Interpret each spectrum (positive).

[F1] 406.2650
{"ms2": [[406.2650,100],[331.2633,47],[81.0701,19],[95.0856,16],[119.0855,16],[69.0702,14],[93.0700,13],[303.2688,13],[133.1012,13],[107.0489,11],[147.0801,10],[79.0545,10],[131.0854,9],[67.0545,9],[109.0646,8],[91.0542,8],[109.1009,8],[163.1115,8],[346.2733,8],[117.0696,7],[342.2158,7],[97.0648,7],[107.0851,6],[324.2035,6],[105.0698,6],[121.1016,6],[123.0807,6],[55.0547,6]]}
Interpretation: Small ions: 163.1115 C11H15O+, 131.0854 C10H11+, 123.0807 C8H11O+, 119.0855 C9H11+, 117.0696 C9H9+, 109.1009 C8H13+, 109.0646 C7H9O+, 107.0851 C8H11+, 107.0489 C7H7O+, 105.0698 C8H9+, 97.0648 C6H9O+, 95.0856 C7H11+, 93.0700 C7H9+, 91.0542 C7H7+, 81.0701 C6H9+, 79.0545 C6H7+, 69.0702 C5H9+, 67.0545 C5H7+, 55.0547 C4H7+. Possible markers: 91.0542 (benzyl or tropylium). Formula: undetermined. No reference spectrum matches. Retention 317 s.

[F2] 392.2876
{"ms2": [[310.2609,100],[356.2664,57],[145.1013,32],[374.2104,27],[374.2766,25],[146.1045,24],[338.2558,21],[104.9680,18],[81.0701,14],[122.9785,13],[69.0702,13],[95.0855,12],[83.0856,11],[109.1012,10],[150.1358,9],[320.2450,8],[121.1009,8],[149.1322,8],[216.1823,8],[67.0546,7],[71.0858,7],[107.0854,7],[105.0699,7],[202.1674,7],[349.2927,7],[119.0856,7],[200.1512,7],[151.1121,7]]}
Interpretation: Neutral losses: H2O to 374.2766, 2 H2O to 356.2664, 3 H2O to 338.2558. Small ions: 151.1121 C10H15O+, 149.1322 C11H17+, 145.1013 C11H13+, 119.0856 C9H11+, 109.1012 C8H13+, 107.0854 C8H11+, 105.0699 C8H9+, 95.0855 C7H11+, 83.0856 C6H11+, 81.0701 C6H9+, 71.0858 C5H11+, 69.0702 C5H9+, 67.0546 C5H7+. Formula: undetermined. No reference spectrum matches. Retention 326 s.

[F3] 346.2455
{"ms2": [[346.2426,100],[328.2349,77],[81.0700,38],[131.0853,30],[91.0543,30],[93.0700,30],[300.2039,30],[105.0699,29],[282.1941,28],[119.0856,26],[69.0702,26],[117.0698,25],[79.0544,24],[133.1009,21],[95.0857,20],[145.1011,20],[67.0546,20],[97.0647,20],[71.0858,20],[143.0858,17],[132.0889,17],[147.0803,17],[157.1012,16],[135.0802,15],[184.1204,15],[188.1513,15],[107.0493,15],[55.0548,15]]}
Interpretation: Best ion formula, uncertain: C22H33O3+. The selected precursor is its M+1 isotope peak. Confidence 0.65. Retention 317 s.

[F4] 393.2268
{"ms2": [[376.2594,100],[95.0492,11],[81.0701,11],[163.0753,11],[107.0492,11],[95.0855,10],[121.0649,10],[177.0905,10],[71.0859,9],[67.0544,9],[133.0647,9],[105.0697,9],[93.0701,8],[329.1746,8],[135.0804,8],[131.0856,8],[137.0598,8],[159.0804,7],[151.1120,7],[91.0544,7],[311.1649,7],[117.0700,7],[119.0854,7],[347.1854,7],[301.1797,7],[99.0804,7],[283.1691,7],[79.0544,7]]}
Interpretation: Best ion formula, uncertain: C22H33O6+. Much of the strong signal is not assigned to this ion. Retention 319 s.

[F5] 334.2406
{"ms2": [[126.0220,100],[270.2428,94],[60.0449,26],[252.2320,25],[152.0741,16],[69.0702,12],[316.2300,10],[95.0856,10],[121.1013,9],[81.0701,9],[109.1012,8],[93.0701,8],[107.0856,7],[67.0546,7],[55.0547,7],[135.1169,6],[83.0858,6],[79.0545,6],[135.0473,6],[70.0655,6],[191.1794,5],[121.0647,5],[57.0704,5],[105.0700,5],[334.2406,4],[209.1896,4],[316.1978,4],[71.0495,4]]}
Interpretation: Best ion formula, uncertain: C17H36NO3S+. Confidence 0.73. Retention 314 s.
Peak assignments: 55.0547 C4H7+ | 57.0704 C4H9+ | 60.0449 C2H6NO+ | 67.0546 C5H7+ | 69.0702 C5H9+ | 70.0655 C4H8N+ | 71.0495 C4H7O+ | 79.0545 C6H7+ | 81.0701 C6H9+ | 83.0858 C6H11+ | 93.0701 C7H9+ | 95.0856 C7H11+ | 105.0700 C8H9+ | 107.0856 C8H11+ | 109.1012 C8H13+ | 121.0647 C8H9O+ | 126.0220 C2H8NO3S+ | 135.0473 C5H11O2S+ | 135.1169 C10H15+ | 152.0741 C5H14NO2S+ | 191.1794 C14H23+ | 209.1896 C14H25O+ | 252.2320 C16H30NO+ (CH6O2S lost) | 270.2428 C16H32NO2+ (CH4OS lost) | 316.2300 C17H34NO2S+ (H2O lost) | 334.2406 precursor

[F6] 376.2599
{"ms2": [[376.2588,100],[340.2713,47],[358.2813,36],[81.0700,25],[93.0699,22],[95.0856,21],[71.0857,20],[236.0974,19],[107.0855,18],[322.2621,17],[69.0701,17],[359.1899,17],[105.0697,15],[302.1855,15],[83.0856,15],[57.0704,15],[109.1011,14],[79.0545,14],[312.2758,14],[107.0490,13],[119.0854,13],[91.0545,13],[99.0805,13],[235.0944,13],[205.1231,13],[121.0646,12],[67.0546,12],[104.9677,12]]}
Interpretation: Best ion formula, uncertain: C21H34N3O3+. A better scan would help confirm this. Confidence 0.70. Retention 323 s.
Peak assignments: 57.0704 C4H9+ | 67.0546 C5H7+ | 69.0701 C5H9+ | 71.0857 C5H11+ | 79.0545 C6H7+ | 81.0700 C6H9+ | 83.0856 C6H11+ | 91.0545 C7H7+ | 93.0699 C7H9+ | 95.0856 C7H11+ | 99.0805 C6H11O+ | 105.0697 C8H9+ | 107.0490 C7H7O+ | 107.0855 C8H11+ | 109.1011 C8H13+ | 119.0854 C9H11+ | 121.0646 C8H9O+ | 205.1231 C13H17O2+ | 235.0944 C11H13N3O3+• | 302.1855 C17H24N3O2+ (C4H10O lost) | 322.2621 C19H34N2O2+• | 376.2588 precursor

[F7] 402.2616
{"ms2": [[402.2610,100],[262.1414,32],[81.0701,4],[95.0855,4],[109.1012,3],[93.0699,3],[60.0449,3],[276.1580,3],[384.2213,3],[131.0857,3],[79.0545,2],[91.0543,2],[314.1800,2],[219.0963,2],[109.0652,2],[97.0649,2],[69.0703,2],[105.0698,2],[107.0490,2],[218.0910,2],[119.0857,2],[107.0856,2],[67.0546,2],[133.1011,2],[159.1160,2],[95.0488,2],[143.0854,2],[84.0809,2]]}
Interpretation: Best ion formula, uncertain: C22H37NNaO4+. Confidence 0.52. Retention 316 s.
Peak assignments: 60.0449 C2H6NO+ | 67.0546 C5H7+ | 69.0703 C5H9+ | 79.0545 C6H7+ | 81.0701 C6H9+ | 84.0809 C5H10N+ | 91.0543 C7H7+ | 93.0699 C7H9+ | 95.0488 C6H7O+ | 95.0855 C7H11+ | 97.0649 C6H9O+ | 105.0698 C8H9+ | 107.0490 C7H7O+ | 107.0856 C8H11+ | 109.0652 C7H9O+ | 109.1012 C8H13+ | 119.0857 C9H11+ | 131.0857 C10H11+ | 143.0854 C11H11+ | 159.1160 C12H15+ | 262.1414 C13H21NNaO3+ | 276.1580 C14H23NNaO3+ | 402.2610 precursor

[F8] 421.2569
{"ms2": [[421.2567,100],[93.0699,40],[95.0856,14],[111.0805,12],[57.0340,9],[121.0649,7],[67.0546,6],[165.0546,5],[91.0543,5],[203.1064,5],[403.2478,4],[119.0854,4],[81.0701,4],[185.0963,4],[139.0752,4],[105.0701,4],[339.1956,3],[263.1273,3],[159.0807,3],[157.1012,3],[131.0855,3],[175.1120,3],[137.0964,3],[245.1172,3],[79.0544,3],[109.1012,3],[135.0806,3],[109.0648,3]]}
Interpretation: Best ion formula, uncertain: C24H37O6+. A better scan would help confirm this. Confidence 0.70. Retention 309 s.
Peak assignments: 57.0340 C3H5O+ | 67.0546 C5H7+ | 79.0544 C6H7+ | 81.0701 C6H9+ | 91.0543 C7H7+ | 93.0699 C7H9+ | 95.0856 C7H11+ | 105.0701 C8H9+ | 109.0648 C7H9O+ | 109.1012 C8H13+ | 111.0805 C7H11O+ | 119.0854 C9H11+ | 121.0649 C8H9O+ | 131.0855 C10H11+ | 135.0806 C9H11O+ | 137.0964 C9H13O+ | 139.0752 C8H11O2+ | 157.1012 C12H13+ | 159.0807 C11H11O+ | 165.0546 C9H9O3+ | 175.1120 C12H15O+ | 185.0963 C13H13O+ | 203.1064 C13H15O2+ | 245.1172 C15H17O3+ | 263.1273 C15H19O4+ | 339.1956 C22H27O3+ (C2H10O3 lost) | 403.2478 C24H35O5+ (H2O lost) | 421.2567 precursor

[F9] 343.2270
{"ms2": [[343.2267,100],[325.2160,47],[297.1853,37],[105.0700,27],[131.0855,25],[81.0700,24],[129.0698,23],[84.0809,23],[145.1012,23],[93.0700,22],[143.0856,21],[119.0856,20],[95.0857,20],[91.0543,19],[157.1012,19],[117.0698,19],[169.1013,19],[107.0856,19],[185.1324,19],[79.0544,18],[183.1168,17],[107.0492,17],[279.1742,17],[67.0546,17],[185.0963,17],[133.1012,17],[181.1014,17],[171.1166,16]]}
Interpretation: Neutral losses: H2O to 325.2160, C2H6O to 297.1853. Small ions: 171.1166 C13H15+, 169.1013 C13H13+, 157.1012 C12H13+, 145.1012 C11H13+, 143.0856 C11H11+, 131.0855 C10H11+, 129.0698 C10H9+, 119.0856 C9H11+, 117.0698 C9H9+, 107.0856 C8H11+, 107.0492 C7H7O+, 105.0700 C8H9+, 95.0857 C7H11+, 93.0700 C7H9+, 91.0543 C7H7+, 84.0809 C5H10N+, 81.0700 C6H9+, 79.0544 C6H7+, 67.0546 C5H7+. Possible markers: 91.0543 (benzyl or tropylium), 84.0809 (lysine or pipecolate immonium). Formula: undetermined. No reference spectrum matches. Retention 314 s.

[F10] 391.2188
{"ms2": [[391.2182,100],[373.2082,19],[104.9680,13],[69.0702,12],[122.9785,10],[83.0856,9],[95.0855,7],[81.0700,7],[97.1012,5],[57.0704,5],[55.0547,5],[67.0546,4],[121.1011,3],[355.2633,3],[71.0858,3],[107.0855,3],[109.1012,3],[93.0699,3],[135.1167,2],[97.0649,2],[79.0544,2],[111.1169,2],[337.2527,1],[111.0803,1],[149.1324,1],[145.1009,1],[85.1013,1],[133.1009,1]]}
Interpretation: Neutral losses: H2O to 373.2082. Small ions: 149.1324 C11H17+, 145.1009 C11H13+, 135.1167 C10H15+, 111.1169 C8H15+, 111.0803 C7H11O+, 109.1012 C8H13+, 107.0855 C8H11+, 97.1012 C7H13+, 97.0649 C6H9O+, 95.0855 C7H11+, 93.0699 C7H9+, 85.1013 C6H13+, 83.0856 C6H11+, 81.0700 C6H9+, 79.0544 C6H7+, 71.0858 C5H11+, 69.0702 C5H9+, 67.0546 C5H7+, 57.0704 C4H9+, 55.0547 C4H7+. Formula: undetermined. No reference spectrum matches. Retention 322 s.

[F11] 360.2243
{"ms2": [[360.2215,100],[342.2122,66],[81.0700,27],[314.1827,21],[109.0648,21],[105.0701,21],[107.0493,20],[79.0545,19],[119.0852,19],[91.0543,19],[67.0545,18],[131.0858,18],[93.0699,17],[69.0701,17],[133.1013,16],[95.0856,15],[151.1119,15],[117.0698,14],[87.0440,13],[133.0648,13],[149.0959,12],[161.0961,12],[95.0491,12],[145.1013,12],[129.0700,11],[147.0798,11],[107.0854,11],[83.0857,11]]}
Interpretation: Best ion formula, uncertain: C22H31O4+. The selected precursor is its M+1 isotope peak. Confidence 0.84. Retention 320 s.

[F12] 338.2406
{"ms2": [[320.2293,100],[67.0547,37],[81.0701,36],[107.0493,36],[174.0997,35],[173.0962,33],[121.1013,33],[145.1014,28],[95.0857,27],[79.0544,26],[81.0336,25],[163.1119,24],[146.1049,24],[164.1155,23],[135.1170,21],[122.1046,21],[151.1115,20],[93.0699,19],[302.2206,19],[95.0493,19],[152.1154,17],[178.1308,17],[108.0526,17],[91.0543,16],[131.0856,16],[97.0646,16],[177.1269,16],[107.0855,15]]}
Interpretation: Ion formula C20H33O4+; adduct and structure open. The selected precursor is its M+1 isotope peak. Confidence 0.94. Retention 314 s.

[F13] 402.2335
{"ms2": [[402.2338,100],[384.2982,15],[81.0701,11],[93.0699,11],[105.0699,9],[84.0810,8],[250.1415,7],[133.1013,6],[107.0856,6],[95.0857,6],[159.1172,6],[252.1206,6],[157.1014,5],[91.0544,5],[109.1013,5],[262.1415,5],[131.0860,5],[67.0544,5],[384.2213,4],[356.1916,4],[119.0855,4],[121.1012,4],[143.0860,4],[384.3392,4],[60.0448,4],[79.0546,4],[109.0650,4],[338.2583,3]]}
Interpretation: Neutral losses: C2H6O to 356.1916. Small ions: 159.1172 C12H15+, 157.1014 C12H13+, 143.0860 C11H11+, 131.0860 C10H11+, 119.0855 C9H11+, 109.1013 C8H13+, 109.0650 C7H9O+, 107.0856 C8H11+, 105.0699 C8H9+, 95.0857 C7H11+, 93.0699 C7H9+, 91.0544 C7H7+, 84.0810 C5H10N+, 81.0701 C6H9+, 79.0546 C6H7+, 67.0544 C5H7+, 60.0448 C2H6NO+. Possible markers: 91.0544 (benzyl or tropylium), 84.0810 (lysine or pipecolate immonium). Formula: undetermined. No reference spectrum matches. Retention 314 s.

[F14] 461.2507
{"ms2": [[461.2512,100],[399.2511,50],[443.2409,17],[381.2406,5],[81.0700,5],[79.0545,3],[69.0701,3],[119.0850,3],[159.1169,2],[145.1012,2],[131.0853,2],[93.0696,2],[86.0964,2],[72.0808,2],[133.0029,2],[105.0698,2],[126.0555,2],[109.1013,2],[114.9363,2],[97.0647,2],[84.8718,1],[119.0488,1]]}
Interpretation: Best ion formula, uncertain: C24H38NaO7+. Confidence 0.76. Retention 312 s.
Peak assignments: 69.0701 C5H9+ | 79.0545 C6H7+ | 81.0700 C6H9+ | 93.0696 C7H9+ | 119.0850 C9H11+ | 131.0853 C10H11+ | 145.1012 C11H13+ | 159.1169 C12H15+ | 381.2406 C23H34NaO3+ (CH4O4 lost) | 399.2511 C23H36NaO4+ (CH2O3 lost) | 443.2409 C24H36NaO6+ (H2O lost) | 461.2512 precursor

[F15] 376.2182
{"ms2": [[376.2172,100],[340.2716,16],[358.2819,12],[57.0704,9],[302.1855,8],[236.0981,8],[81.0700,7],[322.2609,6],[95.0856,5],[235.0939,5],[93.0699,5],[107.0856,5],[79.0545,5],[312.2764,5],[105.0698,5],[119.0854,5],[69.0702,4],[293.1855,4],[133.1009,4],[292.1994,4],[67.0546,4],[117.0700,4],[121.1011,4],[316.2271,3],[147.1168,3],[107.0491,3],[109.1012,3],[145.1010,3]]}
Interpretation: Small ions: 147.1168 C11H15+, 145.1010 C11H13+, 119.0854 C9H11+, 117.0700 C9H9+, 109.1012 C8H13+, 107.0856 C8H11+, 107.0491 C7H7O+, 105.0698 C8H9+, 95.0856 C7H11+, 93.0699 C7H9+, 81.0700 C6H9+, 79.0545 C6H7+, 69.0702 C5H9+, 67.0546 C5H7+, 57.0704 C4H9+. Formula: undetermined. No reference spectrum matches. Retention 323 s.

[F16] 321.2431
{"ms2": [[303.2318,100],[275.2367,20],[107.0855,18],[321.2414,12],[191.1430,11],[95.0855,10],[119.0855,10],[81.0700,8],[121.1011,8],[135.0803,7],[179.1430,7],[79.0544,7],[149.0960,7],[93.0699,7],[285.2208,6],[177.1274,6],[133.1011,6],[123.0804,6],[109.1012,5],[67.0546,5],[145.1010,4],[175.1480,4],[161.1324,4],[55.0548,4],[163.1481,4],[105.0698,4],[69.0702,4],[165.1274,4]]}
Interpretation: [M+H]+ of C20H32O3; a weak lead is 12,15-Epoxy-13,14-dimethyloctadeca-12,14,16-trienoic acid, CC=Cc1oc(CCCCCCCCCCC(=O)O)c(C)c1C or something close to it. Confidence 0.56. Retention 318 s.
Structure candidates for C20H32O3 [M+H]+, most likely first: 12,15-Epoxy-13,14-dimethyloctadeca-12,14,16-trienoic acid, CC=Cc1oc(CCCCCCCCCCC(=O)O)c(C)c1C 0.56 | 6-Oxocativic acid, CC1=CC(=O)C2C(C)(C)CCCC2(C)C1CCC(C)CC(=O)O 0.06 | other 0.38
Peak assignments: 55.0548 C4H7+ | 67.0546 C5H7+ | 69.0702 C5H9+ | 79.0544 C6H7+ | 81.0700 C6H9+ | 93.0699 C7H9+ | 95.0855 C7H11+ | 105.0698 C8H9+ | 107.0855 C8H11+ | 109.1012 C8H13+ | 119.0855 C9H11+ | 123.0804 C8H11O+ | 135.0803 C9H11O+ | 145.1010 C11H13+ | 149.0960 C10H13O+ | 161.1324 C12H17+ | 163.1481 C12H19+ | 175.1480 C13H19+ | 177.1274 C12H17O+ | 179.1430 C12H19O+ | 191.1430 C13H19O+ | 275.2367 C19H31O+ (CH2O2 lost) | 285.2208 C20H29O+ (2 H2O lost) | 303.2318 C20H31O2+ (H2O lost) | 321.2414 precursor

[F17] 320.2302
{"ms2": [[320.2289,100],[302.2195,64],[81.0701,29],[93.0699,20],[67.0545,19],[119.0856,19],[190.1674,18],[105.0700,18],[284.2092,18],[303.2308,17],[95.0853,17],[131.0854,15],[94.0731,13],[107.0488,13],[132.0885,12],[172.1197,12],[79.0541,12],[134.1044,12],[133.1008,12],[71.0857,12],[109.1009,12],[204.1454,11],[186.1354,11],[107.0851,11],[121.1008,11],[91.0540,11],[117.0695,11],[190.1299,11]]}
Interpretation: Ion formula C20H31O3+; adduct and structure open. The selected precursor is its M+1 isotope peak. Confidence 0.98. Retention 324 s.

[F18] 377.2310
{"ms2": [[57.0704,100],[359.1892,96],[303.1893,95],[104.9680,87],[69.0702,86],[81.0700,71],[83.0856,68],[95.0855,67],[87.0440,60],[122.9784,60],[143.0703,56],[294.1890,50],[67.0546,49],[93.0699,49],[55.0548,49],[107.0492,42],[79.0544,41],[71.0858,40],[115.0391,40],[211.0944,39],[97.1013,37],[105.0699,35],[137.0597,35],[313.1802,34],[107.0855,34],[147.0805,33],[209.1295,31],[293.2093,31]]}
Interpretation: Best ion formula, uncertain: C22H33O5+. Another ion of the same compound would help confirm this. Confidence 0.77. Retention 320 s.
Peak assignments: 55.0548 C4H7+ | 57.0704 C4H9+ | 67.0546 C5H7+ | 69.0702 C5H9+ | 71.0858 C5H11+ | 79.0544 C6H7+ | 81.0700 C6H9+ | 83.0856 C6H11+ | 87.0440 C4H7O2+ | 93.0699 C7H9+ | 95.0855 C7H11+ | 97.1013 C7H13+ | 105.0699 C8H9+ | 107.0492 C7H7O+ | 107.0855 C8H11+ | 115.0391 C5H7O3+ | 137.0597 C8H9O2+ | 143.0703 C7H11O3+ | 147.0805 C10H11O+ | 313.1802 C20H25O3+ (C2H8O2 lost)

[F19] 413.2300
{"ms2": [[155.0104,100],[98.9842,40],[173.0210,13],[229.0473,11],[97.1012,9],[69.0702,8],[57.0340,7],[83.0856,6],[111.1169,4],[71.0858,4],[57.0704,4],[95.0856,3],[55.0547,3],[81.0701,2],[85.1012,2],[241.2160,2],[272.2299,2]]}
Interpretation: A weak lead: LPG O-12:1, C18H37O8P, [M+H]+. Confidence 0.82. Retention 315 s.
Peak assignments: 57.0340 C3H5O+ | 69.0702 C5H9+ | 83.0856 C6H11+ | 97.1012 C7H13+ | 98.9842 H4O4P+ | 111.1169 C8H15+ | 155.0104 C3H8O5P+ | 173.0210 C3H10O6P+ | 229.0473 C6H14O7P+

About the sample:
Source given for the study: environmental samples
Mass spectrometer: Q Exactive
Preparation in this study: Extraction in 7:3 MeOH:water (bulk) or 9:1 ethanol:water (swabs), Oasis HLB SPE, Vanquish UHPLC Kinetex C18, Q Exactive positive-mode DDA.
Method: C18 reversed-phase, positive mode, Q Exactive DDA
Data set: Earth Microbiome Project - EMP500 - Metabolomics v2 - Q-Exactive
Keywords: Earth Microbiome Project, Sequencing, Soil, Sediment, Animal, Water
